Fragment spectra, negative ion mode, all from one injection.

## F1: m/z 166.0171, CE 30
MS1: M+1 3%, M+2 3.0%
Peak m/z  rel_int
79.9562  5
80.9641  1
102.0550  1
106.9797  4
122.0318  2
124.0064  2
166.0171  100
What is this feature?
Likely N-Acetyltaurine, CC(=O)NCCS(=O)(=O)O (C4H9NO4S, [M-H]-). Likely class: Organic sulfonic acids and derivatives. (p = 0.74). tR 4.3 min.
Ranked candidates for C4H9NO4S [M-H]-: N-Acetyltaurine, CC(=O)NCCS(=O)(=O)O: 0.74 | none of these: 0.26
Annotated peaks: m/z 166.0171 C4H8NO4S- (precursor) | m/z 124.0064 C2H6NO3S- taurine | m/z 106.9797 C2H3O3S- (loss of C2H5NO) | m/z 102.0550 C4H8NO2- (loss of O2S) | m/z 80.9641 HO3S- (loss of C4H7NO)

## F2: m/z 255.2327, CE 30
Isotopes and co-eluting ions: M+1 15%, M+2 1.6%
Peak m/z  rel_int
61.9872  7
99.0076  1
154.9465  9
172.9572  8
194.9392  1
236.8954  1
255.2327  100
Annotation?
Composition C16H31O2-; not identified further. This scan alone may not settle the call. tR 4.3 min.

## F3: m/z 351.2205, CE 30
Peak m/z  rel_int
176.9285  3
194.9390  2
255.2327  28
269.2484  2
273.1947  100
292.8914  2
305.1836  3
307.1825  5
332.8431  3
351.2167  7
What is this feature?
Ranked ion formulas (unconfirmed): C19H32N2O2P- (score 0.21, explains 62%). The spectrum may be mixed. tR 4.3 min.

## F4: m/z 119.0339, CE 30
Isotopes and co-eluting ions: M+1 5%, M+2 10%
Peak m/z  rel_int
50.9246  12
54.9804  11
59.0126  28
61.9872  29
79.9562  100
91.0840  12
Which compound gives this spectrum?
Losses from the precursor: C2H4O2 to 59.0126. tR 4.3 min.

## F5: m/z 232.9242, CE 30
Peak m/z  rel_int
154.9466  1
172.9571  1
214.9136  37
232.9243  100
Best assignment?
Reads as inorganic or metal-containing ion. (p = 0.80). tR 4.3 min.

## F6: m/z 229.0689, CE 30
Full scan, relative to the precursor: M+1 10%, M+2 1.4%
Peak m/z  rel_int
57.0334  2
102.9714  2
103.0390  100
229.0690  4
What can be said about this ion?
Unassigned. tR 4.3 min.

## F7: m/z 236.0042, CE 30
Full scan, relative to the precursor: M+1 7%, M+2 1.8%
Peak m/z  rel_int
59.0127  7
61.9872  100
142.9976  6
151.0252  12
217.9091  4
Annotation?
Ranked ion formulas (unconfirmed): C6H6NO9- (score 0.77, explains 69%); C7H10NO4S2- (score 0.11, explains 69%). Assuming C6H6NO9-: fragment formulas: 142.9976 C5H3O5-, 59.0127 C2H3O2-. tR 4.3 min.

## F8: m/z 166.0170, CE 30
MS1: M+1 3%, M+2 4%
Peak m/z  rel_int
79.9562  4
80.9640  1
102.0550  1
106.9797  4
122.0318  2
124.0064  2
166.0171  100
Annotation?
Likely N-Acetyltaurine, CC(=O)NCCS(=O)(=O)O (C4H9NO4S, [M-H]-). Likely class: Organic sulfonic acids and derivatives. (p = 0.74). tR 4.3 min.
Ranked candidates for C4H9NO4S [M-H]-: N-Acetyltaurine, CC(=O)NCCS(=O)(=O)O: 0.74 | none of these: 0.26
Annotated peaks: m/z 166.0171 C4H8NO4S- (precursor) | m/z 124.0064 C2H6NO3S- taurine | m/z 106.9797 C2H3O3S- (loss of C2H5NO) | m/z 102.0550 C4H8NO2- (loss of O2S) | m/z 80.9640 HO3S- (loss of C4H7NO)

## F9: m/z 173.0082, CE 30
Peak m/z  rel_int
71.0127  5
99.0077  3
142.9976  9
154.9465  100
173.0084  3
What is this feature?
Composition C6H5O6-; not identified further. This scan alone may not settle the call. Some main peaks are unassigned, so the spectrum may be mixed. The spectrum may be mixed. tR 4.3 min.

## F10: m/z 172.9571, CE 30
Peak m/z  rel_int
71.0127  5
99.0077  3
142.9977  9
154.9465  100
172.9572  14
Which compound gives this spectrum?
Reads as inorganic or metal-containing ion. (p = 0.80). tR 4.3 min.

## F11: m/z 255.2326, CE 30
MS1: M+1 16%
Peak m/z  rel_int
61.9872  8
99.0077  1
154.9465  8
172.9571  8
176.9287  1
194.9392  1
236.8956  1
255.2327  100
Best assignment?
Composition C16H31O2-; not identified further. This scan alone may not settle the call. tR 4.4 min.

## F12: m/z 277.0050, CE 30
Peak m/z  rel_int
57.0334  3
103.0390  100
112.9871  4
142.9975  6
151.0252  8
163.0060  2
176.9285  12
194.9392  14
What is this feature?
Ranked ion formulas (unconfirmed): C9H10ClN2O4S- (score 0.45, explains 86%); C6H13O8S2- (score 0.19, explains 76%). tR 4.4 min.

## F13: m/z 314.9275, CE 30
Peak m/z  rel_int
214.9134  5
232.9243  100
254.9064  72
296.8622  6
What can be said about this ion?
Reads as inorganic or metal-containing ion. (p = 0.80). tR 4.4 min.

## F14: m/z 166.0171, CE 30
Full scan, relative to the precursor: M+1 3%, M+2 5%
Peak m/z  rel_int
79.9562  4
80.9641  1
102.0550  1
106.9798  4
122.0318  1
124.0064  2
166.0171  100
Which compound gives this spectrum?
Likely N-Acetyltaurine, CC(=O)NCCS(=O)(=O)O (C4H9NO4S, [M-H]-). (p = 0.75). tR 4.4 min.
Ranked candidates for C4H9NO4S [M-H]-: N-Acetyltaurine, CC(=O)NCCS(=O)(=O)O: 0.75 | none of these: 0.25
Annotated peaks: m/z 166.0171 C4H8NO4S- (precursor) | m/z 124.0064 C2H6NO3S- taurine | m/z 106.9798 C2H3O3S- (loss of C2H5NO) | m/z 102.0550 C4H8NO2- (loss of O2S) | m/z 80.9641 HO3S- (loss of C4H7NO)

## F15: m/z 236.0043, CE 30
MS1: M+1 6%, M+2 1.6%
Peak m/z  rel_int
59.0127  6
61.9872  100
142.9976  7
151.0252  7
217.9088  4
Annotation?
Ranked ion formulas (unconfirmed): C6H6NO9- (score 0.72, explains 77%); C7H10NO4S2- (score 0.22, explains 77%). Assuming C6H6NO9-: fragment formulas: 142.9976 C5H3O5-, 59.0127 C2H3O2-. tR 4.4 min.

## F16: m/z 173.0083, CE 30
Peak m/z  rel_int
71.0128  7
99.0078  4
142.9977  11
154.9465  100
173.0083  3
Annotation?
Composition C6H5O6-; not identified further. This scan alone may not settle the call. Some main peaks are unassigned, so the spectrum may be mixed. The spectrum may be mixed. tR 4.4 min.

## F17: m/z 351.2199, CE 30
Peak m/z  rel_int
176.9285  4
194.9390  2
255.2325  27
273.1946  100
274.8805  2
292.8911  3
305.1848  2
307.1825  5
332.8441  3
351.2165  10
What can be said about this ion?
Ranked ion formulas (unconfirmed): C21H27N4O- (score 0.10, explains 34%). The spectrum may be mixed. tR 4.4 min.

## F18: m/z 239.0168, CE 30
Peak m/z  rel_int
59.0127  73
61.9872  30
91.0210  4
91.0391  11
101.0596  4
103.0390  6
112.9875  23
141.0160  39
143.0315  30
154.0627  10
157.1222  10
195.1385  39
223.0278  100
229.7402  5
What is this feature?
Not annotated. The spectrum may be mixed. tR 4.4 min.

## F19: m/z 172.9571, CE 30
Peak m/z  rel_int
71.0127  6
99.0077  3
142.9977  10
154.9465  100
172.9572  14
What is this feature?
Reads as inorganic or metal-containing ion. (p = 0.80). tR 4.4 min.

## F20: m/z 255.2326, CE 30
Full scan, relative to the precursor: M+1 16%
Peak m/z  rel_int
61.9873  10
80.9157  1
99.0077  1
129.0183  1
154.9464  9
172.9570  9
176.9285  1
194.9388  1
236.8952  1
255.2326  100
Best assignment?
Tentative composition C16H31O2-. This scan alone may not settle the call. tR 4.4 min.

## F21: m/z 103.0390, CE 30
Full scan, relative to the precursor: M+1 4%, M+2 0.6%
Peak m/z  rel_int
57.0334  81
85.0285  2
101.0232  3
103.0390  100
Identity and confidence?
Losses from the precursor: CH2O2 to 57.0334. tR 4.4 min.

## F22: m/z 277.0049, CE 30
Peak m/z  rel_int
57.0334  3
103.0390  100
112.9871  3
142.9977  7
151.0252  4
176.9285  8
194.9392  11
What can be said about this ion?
Ranked ion formulas (unconfirmed): C9H10ClN2O4S- (score 0.44, explains 88%); C6H13O8S2- (score 0.18, explains 78%). tR 4.4 min.

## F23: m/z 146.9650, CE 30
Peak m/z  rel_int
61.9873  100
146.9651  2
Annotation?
Reads as inorganic or metal-containing ion. (p = 0.65). tR 4.4 min.

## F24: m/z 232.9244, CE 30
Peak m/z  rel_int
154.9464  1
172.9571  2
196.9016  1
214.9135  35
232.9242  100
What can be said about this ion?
Reads as inorganic or metal-containing ion. (p = 0.80). tR 4.4 min.

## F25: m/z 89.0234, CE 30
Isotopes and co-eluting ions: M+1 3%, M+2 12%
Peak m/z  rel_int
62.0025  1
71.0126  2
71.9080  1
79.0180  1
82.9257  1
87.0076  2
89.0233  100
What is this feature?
Ion C3H5O3-, likely [M-H]- of C3H6O3; structure open. tR 4.4 min.

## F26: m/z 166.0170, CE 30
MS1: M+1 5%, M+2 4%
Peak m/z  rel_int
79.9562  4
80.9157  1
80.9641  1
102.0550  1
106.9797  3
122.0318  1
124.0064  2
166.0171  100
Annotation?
Likely N-Acetyltaurine, CC(=O)NCCS(=O)(=O)O (C4H9NO4S, [M-H]-). (p = 0.74). tR 4.4 min.
Ranked candidates for C4H9NO4S [M-H]-: N-Acetyltaurine, CC(=O)NCCS(=O)(=O)O: 0.74 | none of these: 0.26
Annotated peaks: m/z 166.0171 C4H8NO4S- (precursor) | m/z 124.0064 C2H6NO3S- taurine | m/z 106.9797 C2H3O3S- (loss of C2H5NO) | m/z 102.0550 C4H8NO2- (loss of O2S) | m/z 80.9641 HO3S- (loss of C4H7NO)

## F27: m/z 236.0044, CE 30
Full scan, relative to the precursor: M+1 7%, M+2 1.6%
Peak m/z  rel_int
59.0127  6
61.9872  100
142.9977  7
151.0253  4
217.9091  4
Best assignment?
Ranked ion formulas (unconfirmed): C6H6NO9- (score 0.72, explains 75%); C7H10NO4S2- (score 0.27, explains 75%). Assuming C6H6NO9-: assigned ions: 142.9977 C5H3O5-, 59.0127 C2H3O2-. tR 4.5 min.

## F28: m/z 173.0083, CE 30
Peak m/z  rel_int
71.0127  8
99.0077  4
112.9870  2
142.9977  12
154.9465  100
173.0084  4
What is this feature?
Composition C6H5O6-; not identified further. This scan alone may not settle the call. Some main peaks are unassigned, so the spectrum may be mixed. The spectrum may be mixed. tR 4.5 min.

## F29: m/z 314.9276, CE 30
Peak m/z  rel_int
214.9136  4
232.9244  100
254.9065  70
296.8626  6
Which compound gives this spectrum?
Reads as inorganic or metal-containing ion. (p = 0.80). tR 4.5 min.

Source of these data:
Source: Mus musculus
Mass spectrometer: Thermo Q Exactive HF-X Orbitrap
Method: HILIC negative mode
Treatment: fasting 18 h
Genotype: hepatic Pptc7 knockout
Material: Liver
Extract: acetonitrile/methanol/water 4/4/2
Study: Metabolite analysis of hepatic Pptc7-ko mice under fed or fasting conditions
